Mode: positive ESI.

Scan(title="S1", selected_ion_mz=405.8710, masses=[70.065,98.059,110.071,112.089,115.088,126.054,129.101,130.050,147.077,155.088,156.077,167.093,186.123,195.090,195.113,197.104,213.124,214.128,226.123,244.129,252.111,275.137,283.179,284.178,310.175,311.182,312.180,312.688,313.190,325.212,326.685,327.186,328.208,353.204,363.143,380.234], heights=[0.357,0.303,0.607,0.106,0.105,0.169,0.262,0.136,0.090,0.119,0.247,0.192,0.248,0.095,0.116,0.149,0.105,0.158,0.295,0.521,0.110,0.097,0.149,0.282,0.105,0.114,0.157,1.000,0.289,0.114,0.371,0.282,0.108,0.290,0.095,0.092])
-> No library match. Formula: undetermined. Low-mass fragments fit 130.050 C5H8NO3+, 115.088 C5H11N2O+, 70.065 C4H8N+. Possible markers: 70.065 (proline immonium). Eluted at 124 s.

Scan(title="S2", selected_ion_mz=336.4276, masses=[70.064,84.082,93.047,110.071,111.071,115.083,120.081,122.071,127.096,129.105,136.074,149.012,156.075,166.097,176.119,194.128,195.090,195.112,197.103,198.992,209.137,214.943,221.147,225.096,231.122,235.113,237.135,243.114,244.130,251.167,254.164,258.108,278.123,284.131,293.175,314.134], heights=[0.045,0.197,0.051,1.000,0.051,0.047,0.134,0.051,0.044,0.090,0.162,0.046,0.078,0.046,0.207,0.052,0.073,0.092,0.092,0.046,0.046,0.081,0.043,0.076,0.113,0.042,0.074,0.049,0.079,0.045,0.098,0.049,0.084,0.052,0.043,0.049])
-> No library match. Formula: undetermined. Low-mass fragments fit 120.081 C8H10N+, 84.082 C5H10N+. Possible markers: 84.082 (lysine or pipecolate immonium). Eluted at 133 s.

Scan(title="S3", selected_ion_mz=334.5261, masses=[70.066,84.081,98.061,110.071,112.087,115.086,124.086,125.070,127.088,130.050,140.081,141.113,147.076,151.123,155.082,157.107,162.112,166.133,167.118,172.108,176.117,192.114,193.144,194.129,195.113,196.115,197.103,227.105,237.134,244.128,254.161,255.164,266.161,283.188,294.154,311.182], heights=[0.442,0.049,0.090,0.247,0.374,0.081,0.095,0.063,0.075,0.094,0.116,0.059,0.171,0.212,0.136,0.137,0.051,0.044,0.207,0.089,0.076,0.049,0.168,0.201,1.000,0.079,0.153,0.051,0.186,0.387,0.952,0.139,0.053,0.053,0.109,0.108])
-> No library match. Formula: undetermined. Low-mass fragments fit 130.050 C5H8NO3+, 115.086 C5H11N2O+, 70.066 C4H8N+. Possible markers: 70.066 (proline immonium). Eluted at 137 s.

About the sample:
Organism or sample type: Homo sapiens
Mass spectrometer: maXis
Sample metadata: material: saliva; time: time point 3; extract: methanol
Study: SEED - Saliva Metabolomics
Repository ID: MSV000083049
